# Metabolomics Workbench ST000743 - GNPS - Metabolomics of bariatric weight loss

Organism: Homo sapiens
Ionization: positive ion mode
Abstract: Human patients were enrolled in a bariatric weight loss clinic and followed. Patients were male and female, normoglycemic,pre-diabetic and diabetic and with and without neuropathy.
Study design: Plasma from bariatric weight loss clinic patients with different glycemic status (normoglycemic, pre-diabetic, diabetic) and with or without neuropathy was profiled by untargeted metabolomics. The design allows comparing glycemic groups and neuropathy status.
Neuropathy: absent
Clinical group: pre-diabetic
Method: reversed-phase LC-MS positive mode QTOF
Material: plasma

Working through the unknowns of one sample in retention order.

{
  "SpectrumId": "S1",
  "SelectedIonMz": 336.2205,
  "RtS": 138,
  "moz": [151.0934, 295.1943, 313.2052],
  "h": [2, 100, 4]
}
Formula candidates: C19H31ClN3+ (score 0.35, explains 62%); C16H34NO4S+ (score 0.20, explains 62%).

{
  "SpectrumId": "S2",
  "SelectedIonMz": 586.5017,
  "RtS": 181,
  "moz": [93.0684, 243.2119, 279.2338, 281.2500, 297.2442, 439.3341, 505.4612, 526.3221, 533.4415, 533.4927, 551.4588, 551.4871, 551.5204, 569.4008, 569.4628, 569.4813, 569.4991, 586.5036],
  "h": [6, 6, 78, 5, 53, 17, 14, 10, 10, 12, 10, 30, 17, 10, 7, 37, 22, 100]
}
Formula candidates: C34H68NO6+ (score 0.18, explains 56%).

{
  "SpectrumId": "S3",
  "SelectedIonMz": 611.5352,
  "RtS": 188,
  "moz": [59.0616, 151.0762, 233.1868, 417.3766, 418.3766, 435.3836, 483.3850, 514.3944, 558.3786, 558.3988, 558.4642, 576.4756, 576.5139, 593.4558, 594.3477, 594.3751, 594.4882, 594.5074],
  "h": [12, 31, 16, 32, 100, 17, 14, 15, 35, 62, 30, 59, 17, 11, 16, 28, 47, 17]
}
Losses from the precursor: NH3 to 594.5074. Low-mass fragments fit 151.0762 C9H11O2+.

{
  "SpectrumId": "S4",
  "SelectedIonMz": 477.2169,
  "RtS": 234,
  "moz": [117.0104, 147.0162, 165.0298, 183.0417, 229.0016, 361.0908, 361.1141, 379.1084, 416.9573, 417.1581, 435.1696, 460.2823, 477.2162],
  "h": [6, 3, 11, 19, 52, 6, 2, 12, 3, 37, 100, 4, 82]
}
Losses from the precursor: C3H6 to 435.1696. Fragment formulas: 435.1696 C19H33O7P2+, 417.1581 C19H31O6P2+, 379.1084 C15H25O7P2+, 229.0016 C5H11O6P2+. Ion formula probably C22H39O7P2+.

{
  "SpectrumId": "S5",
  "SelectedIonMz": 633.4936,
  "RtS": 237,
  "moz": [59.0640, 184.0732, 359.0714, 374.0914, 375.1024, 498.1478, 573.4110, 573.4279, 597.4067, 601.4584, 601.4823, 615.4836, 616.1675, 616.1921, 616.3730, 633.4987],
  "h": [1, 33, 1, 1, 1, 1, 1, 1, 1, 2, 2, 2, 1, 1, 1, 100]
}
A weak lead: SM 29:1;O2, C34H69N2O6P, [M+H]+. A better scan would help confirm this.

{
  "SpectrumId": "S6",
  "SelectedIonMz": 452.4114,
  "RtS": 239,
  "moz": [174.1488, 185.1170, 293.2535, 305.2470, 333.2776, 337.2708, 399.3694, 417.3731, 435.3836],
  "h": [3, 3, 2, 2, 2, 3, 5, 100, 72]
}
Losses from the precursor: NH3 to 435.3836, H2O + NH3 to 417.3731. Assigned ions: 435.3836 C28H51O3+, 417.3731 C28H49O2+. Likely formula C28H50O3 ([M+NH4]+, ion C28H54NO3+).
Ranked candidates for C28H50O3 [M+NH4]+: 15-(5-nonylfuran-2-yl)pentadecanoic acid, CCCCCCCCCc1ccc(CCCCCCCCCCCCCCC(=O)O)o1, p=0.40; not listed, p=0.60

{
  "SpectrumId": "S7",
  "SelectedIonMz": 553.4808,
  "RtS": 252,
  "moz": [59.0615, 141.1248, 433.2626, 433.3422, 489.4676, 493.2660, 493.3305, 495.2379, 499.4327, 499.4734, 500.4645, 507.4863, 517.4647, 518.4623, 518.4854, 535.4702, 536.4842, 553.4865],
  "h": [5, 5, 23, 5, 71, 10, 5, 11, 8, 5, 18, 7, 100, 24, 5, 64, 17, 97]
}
Losses from the precursor: H2O to 535.4702. Formula candidates: C34H65O5+ (score 0.70, explains 38%). Top candidate: [M+H]+ of C34H64O5. Assuming C34H65O5+: assigned ions: 535.4702 C34H63O4+, 517.4647 C34H61O3+, 499.4734 C31H63O4+, 489.4676 C33H61O2+.

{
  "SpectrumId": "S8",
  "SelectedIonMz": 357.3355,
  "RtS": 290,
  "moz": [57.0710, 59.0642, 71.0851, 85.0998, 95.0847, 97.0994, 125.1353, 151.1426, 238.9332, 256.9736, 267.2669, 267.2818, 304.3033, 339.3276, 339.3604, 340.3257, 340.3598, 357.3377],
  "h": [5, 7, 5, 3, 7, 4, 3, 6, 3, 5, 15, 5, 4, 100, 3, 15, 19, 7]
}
Fragments: 339.3276 C22H43O2+, 267.2669 C18H35O+, 95.0847 C7H11+. Likely formula C22H44O3 ([M+H]+, ion C22H45O3+). Class: Fatty Acyls.

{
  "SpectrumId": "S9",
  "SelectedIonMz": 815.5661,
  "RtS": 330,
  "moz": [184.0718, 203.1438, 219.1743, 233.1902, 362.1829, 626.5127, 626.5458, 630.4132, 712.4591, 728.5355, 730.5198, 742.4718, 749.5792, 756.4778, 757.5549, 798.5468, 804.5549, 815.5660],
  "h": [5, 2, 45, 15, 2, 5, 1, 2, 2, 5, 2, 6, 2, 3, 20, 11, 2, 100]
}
Ion formula probably C49H75N4O6+.

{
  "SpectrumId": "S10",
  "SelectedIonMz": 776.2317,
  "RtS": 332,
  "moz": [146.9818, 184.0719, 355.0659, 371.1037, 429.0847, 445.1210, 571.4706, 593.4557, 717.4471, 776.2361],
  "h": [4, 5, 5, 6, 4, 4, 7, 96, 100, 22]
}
Likely siloxane background ion. A better scan would help confirm this.

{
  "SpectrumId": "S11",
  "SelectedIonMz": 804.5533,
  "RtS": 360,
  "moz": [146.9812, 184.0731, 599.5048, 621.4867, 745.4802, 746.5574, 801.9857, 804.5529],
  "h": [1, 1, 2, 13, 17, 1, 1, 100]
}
Losses from the precursor: C3H9N to 745.4802. Fragment formulas: 745.4802 C41H71NaO8P+, 146.9812 C2H5NaO4P+. Likely formula C44H80NO8P ([M+Na]+, ion C44H80NNaO8P+).

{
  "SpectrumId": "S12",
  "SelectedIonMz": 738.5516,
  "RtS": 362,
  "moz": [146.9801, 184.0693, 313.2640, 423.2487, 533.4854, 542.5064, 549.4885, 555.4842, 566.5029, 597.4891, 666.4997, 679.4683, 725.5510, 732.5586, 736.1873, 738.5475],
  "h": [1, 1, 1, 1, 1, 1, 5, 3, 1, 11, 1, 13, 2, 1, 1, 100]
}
Ion formula C40H77NNaO9+; adduct and structure open. Class: Sphingolipids. This ion alone may not settle the call.

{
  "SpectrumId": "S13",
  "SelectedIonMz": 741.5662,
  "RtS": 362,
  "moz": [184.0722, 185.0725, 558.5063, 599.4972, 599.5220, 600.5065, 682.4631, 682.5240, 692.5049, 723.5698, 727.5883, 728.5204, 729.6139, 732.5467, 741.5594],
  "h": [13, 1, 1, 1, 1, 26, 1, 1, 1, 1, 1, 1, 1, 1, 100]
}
Ion formula probably C42H79NO7P+. What was isolated is the M+1 isotope of that ion.

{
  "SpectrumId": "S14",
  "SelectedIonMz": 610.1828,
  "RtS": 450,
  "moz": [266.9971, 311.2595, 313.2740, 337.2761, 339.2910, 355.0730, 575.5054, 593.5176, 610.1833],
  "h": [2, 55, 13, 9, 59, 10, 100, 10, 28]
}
Likely siloxane background ion.

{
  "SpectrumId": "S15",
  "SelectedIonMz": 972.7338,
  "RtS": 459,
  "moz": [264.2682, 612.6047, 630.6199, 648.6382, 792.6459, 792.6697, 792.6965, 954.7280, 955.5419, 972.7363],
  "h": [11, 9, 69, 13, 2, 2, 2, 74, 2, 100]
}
A weak lead: Hex2Cer 42:2;O2, C54H101NO13, [M+H]+.
